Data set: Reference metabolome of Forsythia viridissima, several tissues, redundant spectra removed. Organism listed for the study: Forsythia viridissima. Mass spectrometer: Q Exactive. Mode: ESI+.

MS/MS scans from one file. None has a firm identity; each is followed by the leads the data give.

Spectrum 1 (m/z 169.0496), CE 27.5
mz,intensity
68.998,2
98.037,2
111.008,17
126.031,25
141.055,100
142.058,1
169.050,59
[M+H]+ of C8H8O4; best candidate, uncertain: 2,6-Dimethoxyquinone, COC1=CC(=O)C=C(OC)C1=O. Class: Organooxygen compounds. Estimated probability 0.66.
Fragment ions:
111.008 C5H3O3+ (loss of C3H6O)
126.031 C6H6O3+•
141.055 C7H9O3+ (loss of CO)
169.050 C8H9O4+ (precursor)
Chance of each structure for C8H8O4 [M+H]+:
2,6-Dimethoxyquinone, COC1=CC(=O)C=C(OC)C1=O: 0.66
2,5-Dimethoxy-1,4-benzoquinone, COC1=CC(=O)C(OC)=CC1=O: 0.08
4,5-dimethoxycyclohexa-3,5-diene-1,2-dione, COC1=CC(=O)C(=O)C=C1OC: 0.07
3,5-dimethoxycyclohexa-3,5-diene-1,2-dione, COC1=CC(=O)C(=O)C(OC)=C1: 0.03
none of these: 0.16

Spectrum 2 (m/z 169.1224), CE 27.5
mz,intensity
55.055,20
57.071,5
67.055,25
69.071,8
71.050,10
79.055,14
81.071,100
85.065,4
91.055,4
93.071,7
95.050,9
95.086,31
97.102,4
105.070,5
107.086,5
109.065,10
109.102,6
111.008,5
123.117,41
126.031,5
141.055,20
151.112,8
Likely formula C10H16O2 ([M+H]+, ion C10H17O2+). Estimated probability 0.79.
Fragment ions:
55.055 C4H7+
57.071 C4H9+
67.055 C5H7+
69.071 C5H9+
71.050 C4H7O+ (loss of C6H10O)
79.055 C6H7+ (loss of C4H10O2)
81.071 C6H9+ (loss of C4H8O2)
91.055 C7H7+ (loss of C3H10O2)
93.071 C7H9+ (loss of C3H8O2)
95.050 C6H7O+ (loss of C4H10O)
95.086 C7H11+ (loss of C3H6O2)
97.102 C7H13+ (loss of C3H4O2)
105.070 C8H9+ (loss of C2H8O2)
107.086 C8H11+ (loss of C2H6O2)
109.065 C7H9O+ (loss of C3H8O)
109.102 C8H13+ (loss of C2H4O2)
123.117 C9H15+ (loss of CH2O2)
151.112 C10H15O+ (loss of H2O)

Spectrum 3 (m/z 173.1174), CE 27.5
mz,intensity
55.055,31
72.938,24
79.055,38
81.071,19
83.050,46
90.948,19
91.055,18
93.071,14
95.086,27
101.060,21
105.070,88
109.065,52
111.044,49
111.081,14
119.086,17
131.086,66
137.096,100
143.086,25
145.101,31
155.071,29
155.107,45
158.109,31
Likely formula C9H16O3 ([M+H]+, ion C9H17O3+). Estimated probability 0.77.
Fragment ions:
55.055 C4H7+
79.055 C6H7+ (loss of C3H10O3)
81.071 C6H9+ (loss of C3H8O3)
83.050 C5H7O+ (loss of C4H10O2)
91.055 C7H7+ (loss of C2H10O3)
93.071 C7H9+ (loss of C2H8O3)
95.086 C7H11+ (loss of C2H6O3)
101.060 C5H9O2+ (loss of C4H8O)
105.070 C8H9+ (loss of CH8O3)
109.065 C7H9O+ (loss of C2H8O2)
111.044 C6H7O2+ (loss of C3H10O)
111.081 C7H11O+ (loss of C2H6O2)
119.086 C9H11+ (loss of 3 H2O)
137.096 C9H13O+ (loss of 2 H2O)
155.107 C9H15O2+ (loss of H2O)

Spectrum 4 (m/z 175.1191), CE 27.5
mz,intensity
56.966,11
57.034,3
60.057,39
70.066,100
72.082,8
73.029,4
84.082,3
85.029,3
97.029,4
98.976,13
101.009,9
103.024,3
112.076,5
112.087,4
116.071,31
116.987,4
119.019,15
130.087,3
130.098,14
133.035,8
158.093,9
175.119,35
Likely Arginine, NC(N)=NCCCC(N)C(=O)O (C6H14N4O2, [M+H]+). Class: Carboxylic acids and derivatives. Estimated probability 0.84.
Fragment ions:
70.066 C4H8N+
72.082 C4H10N+
73.029 C3H5O2+
112.087 C5H10N3+ (loss of CH5NO2)
116.071 C5H10NO2+ (piece *CCCC(N)C(=O)O)
130.098 C5H12N3O+ (loss of CH3NO)
158.093 C6H12N3O2+ (loss of NH3)
175.119 C6H15N4O2+ (precursor)
Chance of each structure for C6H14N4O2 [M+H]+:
Arginine, NC(N)=NCCCC(N)C(=O)O: 0.84
none of these: 0.16

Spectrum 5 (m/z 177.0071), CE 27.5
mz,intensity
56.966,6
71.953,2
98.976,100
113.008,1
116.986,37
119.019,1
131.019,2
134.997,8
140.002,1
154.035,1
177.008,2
Likely calcium adduct ion: CaC4H9O5+. Estimated probability 0.76.

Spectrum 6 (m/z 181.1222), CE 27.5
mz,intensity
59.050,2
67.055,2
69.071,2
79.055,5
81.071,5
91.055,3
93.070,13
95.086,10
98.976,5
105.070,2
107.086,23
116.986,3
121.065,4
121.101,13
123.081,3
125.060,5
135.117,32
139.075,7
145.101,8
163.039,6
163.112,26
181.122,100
Likely Dihydroactinidiolide, CC1(C)CCCC2(C)OC(=O)C=C12 (C11H16O2, [M+H]+). Class: Benzofurans. Estimated probability 0.82.
Fragment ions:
59.050 C3H7O+
67.055 C5H7+
69.071 C5H9+
79.055 C6H7+
81.071 C6H9+
91.055 C7H7+ (loss of C4H10O2)
93.070 C7H9+ (loss of C4H8O2)
95.086 C7H11+ (loss of C4H6O2)
105.070 C8H9+ (loss of C3H8O2)
107.086 C8H11+ (loss of C3H6O2)
121.065 C8H9O+ (loss of C3H8O)
121.101 C9H13+ (loss of C2H4O2)
123.081 C8H11O+ (loss of C3H6O)
125.060 C7H9O2+ (loss of C4H8)
135.117 C10H15+ (loss of CH2O2)
139.075 C8H11O2+ (loss of C3H6)
145.101 C11H13+ (loss of 2 H2O)
163.112 C11H15O+ (loss of H2O)
181.122 C11H17O2+ (precursor)
Chance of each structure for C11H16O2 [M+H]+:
Dihydroactinidiolide, CC1(C)CCCC2(C)OC(=O)C=C12: 0.82
none of these: 0.18

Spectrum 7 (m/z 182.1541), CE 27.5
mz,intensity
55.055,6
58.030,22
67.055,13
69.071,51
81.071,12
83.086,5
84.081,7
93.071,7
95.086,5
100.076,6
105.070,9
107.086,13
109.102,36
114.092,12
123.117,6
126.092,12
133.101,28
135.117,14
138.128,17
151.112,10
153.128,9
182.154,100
Likely formula C11H19NO ([M+H]+, ion C11H20NO+). Estimated probability 0.84.
Fragment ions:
55.055 C4H7+
58.030 C2H4NO+
67.055 C5H7+
69.071 C5H9+
81.071 C6H9+
83.086 C6H11+ (loss of C5H9NO)
84.081 C5H10N+ (loss of C6H10O)
93.071 C7H9+ (loss of C4H11NO)
95.086 C7H11+ (loss of C4H9NO)
100.076 C5H10NO+ (loss of C6H10)
105.070 C8H9+ (loss of C3H11NO)
107.086 C8H11+ (loss of C3H9NO)
109.102 C8H13+ (loss of C3H7NO)
114.092 C6H12NO+ (loss of C5H8)
123.117 C9H15+ (loss of C2H5NO)
126.092 C7H12NO+ (loss of C4H8)
133.101 C10H13+ (loss of CH7NO)
135.117 C10H15+ (loss of CH5NO)
138.128 C9H16N+ (loss of C2H4O)
151.112 C10H15O+ (loss of CH5N)
153.128 C10H17O+ (loss of CH3N)
182.154 C11H20NO+ (precursor)

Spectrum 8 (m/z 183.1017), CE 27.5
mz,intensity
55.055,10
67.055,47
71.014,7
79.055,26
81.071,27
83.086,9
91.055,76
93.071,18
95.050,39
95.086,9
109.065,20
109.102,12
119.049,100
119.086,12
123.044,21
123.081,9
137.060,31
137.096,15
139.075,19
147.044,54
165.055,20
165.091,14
Likely formula C10H14O3 ([M+H]+, ion C10H15O3+). Estimated probability 0.90.
Fragment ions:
55.055 C4H7+
67.055 C5H7+
71.014 C3H3O2+
79.055 C6H7+
81.071 C6H9+
83.086 C6H11+
91.055 C7H7+ (loss of C3H8O3)
93.071 C7H9+ (loss of C3H6O3)
95.050 C6H7O+ (loss of C4H8O2)
95.086 C7H11+ (loss of C3H4O3)
109.065 C7H9O+ (loss of C3H6O2)
109.102 C8H13+ (loss of C2H2O3)
119.049 C8H7O+ (loss of C2H8O2)
119.086 C9H11+ (loss of CH2O2 + H2O)
123.044 C7H7O2+ (loss of C3H8O)
123.081 C8H11O+ (loss of C2H4O2)
137.060 C8H9O2+ (loss of C2H6O)
137.096 C9H13O+ (loss of CH2O2)
139.075 C8H11O2+ (loss of C2H4O)
165.091 C10H13O2+ (loss of H2O)

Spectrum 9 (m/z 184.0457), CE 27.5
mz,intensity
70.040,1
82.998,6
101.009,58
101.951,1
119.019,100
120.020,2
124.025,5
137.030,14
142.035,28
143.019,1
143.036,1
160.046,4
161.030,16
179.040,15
Likely magnesium adduct ion: MgC6H10NO4+. Estimated probability 0.63.

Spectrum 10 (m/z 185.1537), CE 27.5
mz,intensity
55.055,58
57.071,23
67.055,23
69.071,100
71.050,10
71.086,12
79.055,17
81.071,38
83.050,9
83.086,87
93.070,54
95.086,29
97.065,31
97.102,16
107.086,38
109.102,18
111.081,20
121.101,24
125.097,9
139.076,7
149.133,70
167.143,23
[M+H]+ of C11H20O2; probably delta-Undecalactone, CCCCCCC1CCCC(=O)O1 or a near isomer. Estimated probability 0.79.
Fragment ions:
55.055 C4H7+
57.071 C4H9+
67.055 C5H7+
69.071 C5H9+
71.050 C4H7O+
71.086 C5H11+
79.055 C6H7+
81.071 C6H9+
83.050 C5H7O+
83.086 C6H11+
93.070 C7H9+ (loss of C4H12O2)
95.086 C7H11+ (loss of C4H10O2)
97.065 C6H9O+ (loss of C5H12O)
97.102 C7H13+ (loss of C4H8O2)
107.086 C8H11+ (loss of C3H10O2)
109.102 C8H13+ (loss of C3H8O2)
111.081 C7H11O+ (loss of C4H10O)
121.101 C9H13+ (loss of C2H8O2)
125.097 C8H13O+ (loss of C3H8O)
149.133 C11H17+ (loss of 2 H2O)
167.143 C11H19O+ (loss of H2O)
Chance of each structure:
delta-Undecalactone, CCCCCCC1CCCC(=O)O1 as [M+H]+: 0.31
11-hydroxyundecanoic acid, O=C(O)CCCCCCCCCCO as [M+H-H2O]+: 0.06
CCCCCCC1(C)CCC(=O)O1 as [M+H]+: 0.04
none of these: 0.59

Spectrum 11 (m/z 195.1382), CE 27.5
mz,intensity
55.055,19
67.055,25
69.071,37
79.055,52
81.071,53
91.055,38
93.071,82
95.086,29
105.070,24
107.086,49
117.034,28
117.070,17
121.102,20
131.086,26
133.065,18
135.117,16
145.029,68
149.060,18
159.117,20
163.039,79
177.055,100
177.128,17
Composition C12H19O2+; not identified further. Estimated probability 1.00.
Fragment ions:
55.055 C4H7+
67.055 C5H7+
69.071 C5H9+
79.055 C6H7+
81.071 C6H9+
91.055 C7H7+
93.071 C7H9+
95.086 C7H11+
105.070 C8H9+ (loss of C4H10O2)
107.086 C8H11+ (loss of C4H8O2)
117.070 C9H9+ (loss of C3H10O2)
121.102 C9H13+ (loss of C3H6O2)
131.086 C10H11+ (loss of C2H8O2)
133.065 C9H9O+ (loss of C3H10O)
135.117 C10H15+ (loss of C2H4O2)
159.117 C12H15+ (loss of 2 H2O)
177.128 C12H17O+ (loss of H2O)

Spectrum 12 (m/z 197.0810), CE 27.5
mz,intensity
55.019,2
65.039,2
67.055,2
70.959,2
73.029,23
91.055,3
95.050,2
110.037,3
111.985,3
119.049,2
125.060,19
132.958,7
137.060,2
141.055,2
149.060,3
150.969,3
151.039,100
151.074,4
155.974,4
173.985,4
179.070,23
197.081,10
[M+H]+ of C10H12O4; best candidate, uncertain: beta-Hydroxypropiovanillone, COc1cc(C(=O)CCO)ccc1O. Class: Organooxygen compounds. Estimated probability 0.62.
Fragment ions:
73.029 C3H5O2+
125.060 C7H9O2+ (loss of C3H4O2)
151.039 C8H7O3+ (loss of C2H6O)
179.070 C10H11O3+ (loss of H2O)
197.081 C10H13O4+ (precursor)
Chance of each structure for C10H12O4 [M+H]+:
beta-Hydroxypropiovanillone, COc1cc(C(=O)CCO)ccc1O: 0.62
none of these: 0.38

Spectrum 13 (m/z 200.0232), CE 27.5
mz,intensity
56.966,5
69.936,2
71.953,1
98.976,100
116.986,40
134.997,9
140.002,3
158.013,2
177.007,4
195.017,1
Likely inorganic or metal-containing ion. Estimated probability 0.80.

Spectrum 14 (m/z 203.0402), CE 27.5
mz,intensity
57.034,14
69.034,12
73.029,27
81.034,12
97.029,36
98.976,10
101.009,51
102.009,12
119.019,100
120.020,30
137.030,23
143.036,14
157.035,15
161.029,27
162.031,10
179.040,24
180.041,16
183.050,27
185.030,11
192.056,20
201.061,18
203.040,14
Neutral losses: H2O to 185.030, C2H2O to 161.029, CH2O2 to 157.035.

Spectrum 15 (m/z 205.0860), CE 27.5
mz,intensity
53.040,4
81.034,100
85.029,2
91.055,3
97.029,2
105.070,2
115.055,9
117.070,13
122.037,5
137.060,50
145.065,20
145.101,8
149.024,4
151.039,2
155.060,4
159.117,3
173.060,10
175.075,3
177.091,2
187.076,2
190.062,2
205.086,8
[M+H]+ of C12H12O3; best candidate, uncertain: 4-(furan-2-ylmethyl)-2-methoxyphenol, COc1cc(Cc2ccco2)ccc1O. Estimated probability 0.65.
Fragment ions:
81.034 C5H5O+
115.055 C9H7+ (loss of C3H6O3)
117.070 C9H9+ (loss of C3H4O3)
137.060 C8H9O2+ (loss of C4H4O)
145.065 C10H9O+ (loss of C2H4O2)
173.060 C11H9O2+ (loss of CH4O)
205.086 C12H13O3+ (precursor)
Chance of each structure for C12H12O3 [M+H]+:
4-(furan-2-ylmethyl)-2-methoxyphenol, COc1cc(Cc2ccco2)ccc1O: 0.65
2-[(2-methoxyphenoxy)methyl]furan, COc1ccccc1OCc1ccco1: 0.03
none of these: 0.32

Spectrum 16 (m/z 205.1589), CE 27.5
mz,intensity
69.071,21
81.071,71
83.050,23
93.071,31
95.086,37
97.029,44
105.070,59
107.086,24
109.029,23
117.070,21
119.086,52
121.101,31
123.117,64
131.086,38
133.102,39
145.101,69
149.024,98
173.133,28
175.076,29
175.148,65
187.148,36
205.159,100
Composition C14H21O+; not identified further. Estimated probability 1.00.
Fragment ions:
69.071 C5H9+
81.071 C6H9+
83.050 C5H7O+
93.071 C7H9+
95.086 C7H11+
105.070 C8H9+
107.086 C8H11+ (loss of C6H10O)
117.070 C9H9+ (loss of C5H12O)
119.086 C9H11+ (loss of C5H10O)
121.101 C9H13+ (loss of C5H8O)
123.117 C9H15+ (loss of C5H6O)
131.086 C10H11+ (loss of C4H10O)
133.102 C10H13+ (loss of C4H8O)
145.101 C11H13+ (loss of C3H8O)
173.133 C13H17+ (loss of CH4O)
175.148 C13H19+ (loss of CH2O)
187.148 C14H19+ (loss of H2O)
205.159 C14H21O+ (precursor)

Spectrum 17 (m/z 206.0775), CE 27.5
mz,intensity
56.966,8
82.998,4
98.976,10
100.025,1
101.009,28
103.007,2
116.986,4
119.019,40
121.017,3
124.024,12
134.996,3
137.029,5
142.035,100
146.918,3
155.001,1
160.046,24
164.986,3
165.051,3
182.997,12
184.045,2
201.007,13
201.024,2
Likely magnesium adduct ion: MgC8H12N3O2+. Estimated probability 0.63.

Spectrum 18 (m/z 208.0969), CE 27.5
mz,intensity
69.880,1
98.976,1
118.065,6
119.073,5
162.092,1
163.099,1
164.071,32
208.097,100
Tentatively 4-morpholinobenzoic acid, O=C(O)c1ccc(N2CCOCC2)cc1 or a related isomer (C11H13NO3, [M+H]+). Estimated probability 0.51.
Fragment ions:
118.065 C8H8N+ (loss of C3H6O3)
119.073 C8H9N+•
164.071 C9H10NO2+ (loss of C2H4O)
208.097 C11H14NO3+ (precursor)
Chance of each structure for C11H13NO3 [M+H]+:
4-morpholinobenzoic acid, O=C(O)c1ccc(N2CCOCC2)cc1: 0.41
2-[4-(3-hydroxyazetidin-1-yl)phenyl]acetic acid, O=C(O)Cc1ccc(N2CC(O)C2)cc1: 0.12
3-morpholin-4-ylbenzoic acid, O=C(O)c1cccc(N2CCOCC2)c1: 0.08
none of these: 0.39

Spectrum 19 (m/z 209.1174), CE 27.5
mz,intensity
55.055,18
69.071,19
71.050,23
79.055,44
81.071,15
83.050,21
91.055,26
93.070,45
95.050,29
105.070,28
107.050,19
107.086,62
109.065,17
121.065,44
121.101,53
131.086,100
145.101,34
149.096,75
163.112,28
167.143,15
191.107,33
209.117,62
Tentatively 12-hydroxyjasmonic acid, O=C(O)CC1CCC(=O)C1CC=CCCO or a related isomer (C12H18O4, [M+H-H2O]+). Estimated probability 0.63.
Fragment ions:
55.055 C4H7+
69.071 C5H9+
71.050 C4H7O+
79.055 C6H7+
81.071 C6H9+
83.050 C5H7O+
91.055 C7H7+
93.070 C7H9+
95.050 C6H7O+
105.070 C8H9+
107.050 C7H7O+
107.086 C8H11+
109.065 C7H9O+
121.065 C8H9O+ (loss of C4H8O2)
121.101 C9H13+ (loss of C3H4O3)
131.086 C10H11+ (loss of C2H6O3)
145.101 C11H13+ (loss of CH2O2 + H2O)
149.096 C10H13O+ (loss of C2H4O2)
163.112 C11H15O+ (loss of CH2O2)
191.107 C12H15O2+ (loss of H2O)
209.117 C12H17O3+ (precursor)
Chance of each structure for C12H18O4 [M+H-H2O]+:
12-hydroxyjasmonic acid, O=C(O)CC1CCC(=O)C1CC=CCCO: 0.22
4'-hydroxyjasmonic acid, CC(O)C=CCC1C(=O)CCC1CC(=O)O: 0.06
none of these: 0.72

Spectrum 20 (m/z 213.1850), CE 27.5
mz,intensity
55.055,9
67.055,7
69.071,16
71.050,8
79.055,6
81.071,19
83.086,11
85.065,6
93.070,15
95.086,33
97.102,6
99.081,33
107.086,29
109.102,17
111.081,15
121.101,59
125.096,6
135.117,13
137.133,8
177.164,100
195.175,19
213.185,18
Likely formula C13H24O2 ([M+H]+, ion C13H25O2+). Estimated probability 0.89.
Fragment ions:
55.055 C4H7+
67.055 C5H7+
69.071 C5H9+
71.050 C4H7O+
79.055 C6H7+
81.071 C6H9+
83.086 C6H11+
85.065 C5H9O+
93.070 C7H9+
95.086 C7H11+
97.102 C7H13+
99.081 C6H11O+
107.086 C8H11+
109.102 C8H13+
111.081 C7H11O+
125.096 C8H13O+ (loss of C5H12O)
135.117 C10H15+ (loss of C3H10O2)
137.133 C10H17+ (loss of C3H8O2)
177.164 C13H21+ (loss of 2 H2O)
195.175 C13H23O+ (loss of H2O)
213.185 C13H25O2+ (precursor)

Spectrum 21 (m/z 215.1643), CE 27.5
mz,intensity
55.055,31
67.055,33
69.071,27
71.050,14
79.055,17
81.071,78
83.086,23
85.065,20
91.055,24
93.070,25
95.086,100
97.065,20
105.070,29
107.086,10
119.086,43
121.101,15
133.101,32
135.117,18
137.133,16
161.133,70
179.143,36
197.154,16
Likely formula C12H22O3 ([M+H]+, ion C12H23O3+). Estimated probability 0.86.
Fragment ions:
55.055 C4H7+
67.055 C5H7+
69.071 C5H9+
71.050 C4H7O+
79.055 C6H7+
81.071 C6H9+
83.086 C6H11+
85.065 C5H9O+
91.055 C7H7+
93.070 C7H9+
95.086 C7H11+
97.065 C6H9O+
105.070 C8H9+
107.086 C8H11+
119.086 C9H11+ (loss of C3H12O3)
121.101 C9H13+ (loss of C3H10O3)
133.101 C10H13+ (loss of C2H10O3)
135.117 C10H15+ (loss of C2H8O3)
137.133 C10H17+ (loss of C2H6O3)
161.133 C12H17+ (loss of 3 H2O)
179.143 C12H19O+ (loss of 2 H2O)
197.154 C12H21O2+ (loss of H2O)

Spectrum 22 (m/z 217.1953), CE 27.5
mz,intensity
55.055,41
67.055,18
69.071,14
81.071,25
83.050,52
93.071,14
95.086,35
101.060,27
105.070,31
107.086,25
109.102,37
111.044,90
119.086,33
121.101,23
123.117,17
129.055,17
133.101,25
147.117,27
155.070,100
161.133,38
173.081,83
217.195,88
Ion formula probably C16H25+. Estimated probability 0.81.
Fragment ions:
55.055 C4H7+
67.055 C5H7+
69.071 C5H9+
81.071 C6H9+
93.071 C7H9+
95.086 C7H11+
105.070 C8H9+
107.086 C8H11+
109.102 C8H13+
119.086 C9H11+ (loss of C7H14)
121.101 C9H13+ (loss of C7H12)
123.117 C9H15+ (loss of C7H10)
133.101 C10H13+ (loss of C6H12)
147.117 C11H15+ (loss of C5H10)
161.133 C12H17+ (loss of C4H8)
217.195 C16H25+ (precursor)
